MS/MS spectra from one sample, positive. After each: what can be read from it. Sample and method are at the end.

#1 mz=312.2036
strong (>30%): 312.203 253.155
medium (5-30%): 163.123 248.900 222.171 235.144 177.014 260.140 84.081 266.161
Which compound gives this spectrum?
Losses from the precursor: C2H6O to 266.161. Small ions: 163.123 C10H15N2+, 84.081 C5H10N+. Possible markers: 84.081 (lysine or pipecolate immonium). No formula scored well. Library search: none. Eluted at 0.7 min.

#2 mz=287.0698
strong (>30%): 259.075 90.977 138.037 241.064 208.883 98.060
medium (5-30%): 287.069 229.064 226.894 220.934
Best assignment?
Losses from the precursor: CO to 259.075, CH2O2 to 241.064. C11H15N2O5S+; most likely C11H14N2O5S as [M+H]+. No structure assigned. A better scan would help confirm this. Eluted at 0.7 min.

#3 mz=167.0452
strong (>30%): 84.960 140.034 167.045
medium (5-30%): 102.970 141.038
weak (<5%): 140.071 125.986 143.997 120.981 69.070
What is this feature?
Losses from the precursor: HCN to 140.034. C7H7N2O3+; most likely C7H6N2O3 as [M+H]+. No structure assigned. Eluted at 0.8 min.

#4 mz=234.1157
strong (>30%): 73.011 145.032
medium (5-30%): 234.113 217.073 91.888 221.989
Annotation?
Formula candidates: C10H20NO3S+ (70% of fragment height). The first would be C10H19NO3S as [M+H]+. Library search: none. Eluted at 0.8 min.

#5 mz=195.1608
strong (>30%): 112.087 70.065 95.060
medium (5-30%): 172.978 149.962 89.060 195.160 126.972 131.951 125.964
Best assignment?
Best ion formula, uncertain: C10H19N4+. Eluted at 0.8 min.

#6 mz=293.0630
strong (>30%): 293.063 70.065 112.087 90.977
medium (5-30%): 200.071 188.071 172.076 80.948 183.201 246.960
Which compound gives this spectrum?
Small ions: 112.087 C5H10N3+, 70.065 C4H8N+. Possible markers: 70.065 (proline immonium). No formula scored well. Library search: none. Eluted at 0.9 min.

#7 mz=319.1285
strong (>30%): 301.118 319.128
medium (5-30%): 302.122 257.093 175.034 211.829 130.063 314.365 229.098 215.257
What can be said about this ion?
Losses from the precursor: H2O to 301.118. Best ion formula, uncertain: C16H19N2O5+. Eluted at 1.0 min.
Possible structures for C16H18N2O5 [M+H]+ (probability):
0.09 OCc1cc2c([nH]c3ccccc32)c(C(O)C(O)C(O)CO)n1
0.05 1-(1H-perimidin-2-yl)pentane-1,2,3,4,5-pentol, OCC(O)C(O)C(O)C(O)C1=Nc2cccc3cccc(c23)N1
0.86 not listed

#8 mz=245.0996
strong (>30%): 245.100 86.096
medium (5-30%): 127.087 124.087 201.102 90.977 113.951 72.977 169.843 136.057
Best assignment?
Small ions: 127.087 C6H11N2O+, 124.087 C6H10N3+, 86.096 C5H12N+. Possible markers: 86.096 (leucine or isoleucine immonium). No formula scored well. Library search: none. Eluted at 1.0 min.

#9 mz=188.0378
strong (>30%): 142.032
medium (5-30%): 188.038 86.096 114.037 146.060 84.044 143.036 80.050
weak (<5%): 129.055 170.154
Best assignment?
Losses from the precursor: CH2O2 to 142.032. [M+H]+ of C7H9NO3S; best candidate, uncertain: O=C(O)C1CSC2CCC(=O)N21. Eluted at 1.1 min.
Possible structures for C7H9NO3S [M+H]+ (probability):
0.55 O=C(O)C1CSC2CCC(=O)N21
0.45 not listed

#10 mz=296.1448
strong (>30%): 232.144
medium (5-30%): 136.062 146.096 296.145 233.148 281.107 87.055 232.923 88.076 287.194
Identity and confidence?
Small ions: 146.096 C10H12N+, 136.062 C5H6N5+, 87.055 C3H7N2O+. Possible markers: 136.062 (protonated adenine). No formula scored well. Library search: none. Eluted at 1.2 min.

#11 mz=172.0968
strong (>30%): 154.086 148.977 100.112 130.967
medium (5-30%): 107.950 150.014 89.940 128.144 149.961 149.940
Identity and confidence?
Losses from the precursor: H2O to 154.086. C8H14NO3+; most likely C8H13NO3 as [M+H]+. No structure assigned. Much of the strong signal is not assigned to this ion. Eluted at 1.2 min.

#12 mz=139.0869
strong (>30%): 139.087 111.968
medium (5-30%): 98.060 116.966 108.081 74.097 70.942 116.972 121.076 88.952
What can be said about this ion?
Losses from the precursor: H2O to 121.076. Best ion formula, uncertain: C7H11N2O+. The call may need more than this one scan. Eluted at 1.3 min.

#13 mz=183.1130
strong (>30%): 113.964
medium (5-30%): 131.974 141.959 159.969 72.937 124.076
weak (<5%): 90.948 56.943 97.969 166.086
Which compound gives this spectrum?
Likely inorganic or metal-containing ion. Eluted at 1.5 min.

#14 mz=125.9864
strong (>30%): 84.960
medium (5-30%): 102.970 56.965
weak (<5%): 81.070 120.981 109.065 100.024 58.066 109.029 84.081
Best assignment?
Likely calcium adduct ion: CaC3H4NO2+. Eluted at 1.7 min.

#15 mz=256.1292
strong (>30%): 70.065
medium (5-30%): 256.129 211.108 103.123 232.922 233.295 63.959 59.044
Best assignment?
Losses from the precursor: CH3NO to 211.108. Best ion formula, uncertain: C11H18N3O4+. A better scan would help confirm this. Eluted at 1.7 min.

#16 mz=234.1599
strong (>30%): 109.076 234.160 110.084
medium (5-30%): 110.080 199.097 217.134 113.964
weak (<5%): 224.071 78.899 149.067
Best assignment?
C13H20N3O+; most likely C13H19N3O as [M+H]+. No structure assigned. Eluted at 1.8 min.

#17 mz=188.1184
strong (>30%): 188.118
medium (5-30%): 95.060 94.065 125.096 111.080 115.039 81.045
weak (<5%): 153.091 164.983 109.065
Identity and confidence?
Best ion formula, uncertain: C11H14N3+. Eluted at 1.8 min.

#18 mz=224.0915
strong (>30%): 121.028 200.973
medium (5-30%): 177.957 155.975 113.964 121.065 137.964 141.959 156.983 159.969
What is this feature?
Best ion formula, uncertain: C11H14NO4+. Much of the strong signal is not assigned to this ion. Eluted at 1.8 min.

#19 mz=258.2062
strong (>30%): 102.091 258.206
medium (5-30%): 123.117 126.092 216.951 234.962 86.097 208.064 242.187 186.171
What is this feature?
C14H28NO3+; most likely C14H27NO3 as [M+H]+. No structure assigned. Eluted at 1.9 min.
Possible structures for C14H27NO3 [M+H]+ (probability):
0.06 CCC(=O)OC1CC(C)(C)N(CCO)C(C)(C)C1 (in silico)
0.06 CCOC(=O)C1CC(C)(C)N(CCO)C(C)(C)C1
0.88 not listed

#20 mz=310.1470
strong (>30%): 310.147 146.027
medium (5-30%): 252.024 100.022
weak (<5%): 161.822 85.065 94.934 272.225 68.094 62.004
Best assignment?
Formula candidates: C16H24NO3S+ (53% of fragment height). The first would be C16H23NO3S as [M+H]+. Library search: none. Eluted at 2.0 min.

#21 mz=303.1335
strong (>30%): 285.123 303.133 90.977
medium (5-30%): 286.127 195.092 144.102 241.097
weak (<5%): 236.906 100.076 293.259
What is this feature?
Losses from the precursor: H2O to 285.123. C16H19N2O4+; most likely C16H18N2O4 as [M+H]+. No structure assigned. A better scan would help confirm this. Eluted at 2.1 min.
Possible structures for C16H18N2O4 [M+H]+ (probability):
0.11 CC(=O)CCC(=O)NC(Cc1c[nH]c2ccccc12)C(=O)O (in silico)
0.03 3-(1H-indol-3-yl)-2-(5-oxopentanoylamino)propanoic acid, O=CCCCC(=O)NC(Cc1c[nH]c2ccccc12)C(=O)O
0.86 not listed

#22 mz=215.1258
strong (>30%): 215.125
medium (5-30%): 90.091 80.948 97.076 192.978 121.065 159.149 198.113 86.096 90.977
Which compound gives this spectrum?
Small ions: 97.076 C5H9N2+, 90.091 C4H12NO+, 86.096 C5H12N+. Possible markers: 86.096 (leucine or isoleucine immonium). No formula scored well. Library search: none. Eluted at 2.2 min.

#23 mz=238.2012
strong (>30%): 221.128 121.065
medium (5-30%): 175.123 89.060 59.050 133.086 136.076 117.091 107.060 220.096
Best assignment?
Best ion formula, uncertain: C11H28NO4+. The call may need more than this one scan. Much of the strong signal is not assigned to this ion. Eluted at 2.2 min.

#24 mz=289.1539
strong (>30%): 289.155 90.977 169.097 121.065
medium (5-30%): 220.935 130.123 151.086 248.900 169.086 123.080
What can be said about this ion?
Small ions: 169.097 C8H13N2O2+, 130.123 C7H16NO+, 121.065 C8H9O+. No formula scored well. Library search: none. Eluted at 2.2 min.

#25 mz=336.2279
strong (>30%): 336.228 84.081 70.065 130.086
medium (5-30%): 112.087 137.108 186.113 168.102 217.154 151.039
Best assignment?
Best ion formula, uncertain: C18H30N3O3+. A better scan would help confirm this. Eluted at 2.2 min.

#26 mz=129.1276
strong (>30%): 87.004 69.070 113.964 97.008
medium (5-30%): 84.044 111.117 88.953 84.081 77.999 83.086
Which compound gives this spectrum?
Losses from the precursor: H2O to 111.117, C2H6O to 83.086. Small ions: 111.117 C8H15+, 84.081 C5H10N+, 69.070 C5H9+. Possible markers: 84.081 (lysine or pipecolate immonium). No formula scored well. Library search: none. Eluted at 2.3 min.

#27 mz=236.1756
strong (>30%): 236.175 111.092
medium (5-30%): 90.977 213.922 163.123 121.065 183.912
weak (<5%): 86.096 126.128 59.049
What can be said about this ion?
The ion is C13H22N3O+. A better scan would help confirm this. Eluted at 2.3 min.

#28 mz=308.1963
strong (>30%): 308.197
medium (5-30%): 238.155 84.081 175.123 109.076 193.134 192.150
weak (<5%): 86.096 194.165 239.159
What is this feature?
Small ions: 109.076 C6H9N2+, 86.096 C5H12N+, 84.081 C5H10N+. Possible markers: 86.096 (leucine or isoleucine immonium), 84.081 (lysine or pipecolate immonium). Formula candidates: C16H26N3O3+ (76% of fragment height). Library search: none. Eluted at 2.3 min.

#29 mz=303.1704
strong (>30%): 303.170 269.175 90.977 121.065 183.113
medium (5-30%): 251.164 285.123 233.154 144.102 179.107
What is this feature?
Small ions: 144.102 C7H14NO2+, 121.065 C8H9O+. No formula scored well. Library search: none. Eluted at 2.4 min.

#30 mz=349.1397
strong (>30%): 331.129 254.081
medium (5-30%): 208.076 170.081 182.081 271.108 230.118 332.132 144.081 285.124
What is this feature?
Losses from the precursor: H2O to 331.129. Small ions: 170.081 C8H12NO3+, 144.081 C10H10N+. Formula candidates: C17H21N2O6+ (92% of fragment height). The first would be C17H20N2O6 as [M+H]+. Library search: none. Eluted at 2.4 min.

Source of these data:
Sample origin: Homo sapiens
MS platform: Q Exactive
Preparation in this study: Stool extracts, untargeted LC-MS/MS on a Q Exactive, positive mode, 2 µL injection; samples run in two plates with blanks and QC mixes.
Material: stool
Method: positive mode, Q Exactive
Clinical group: schizophrenia
Project: Schizophrenia and aging study
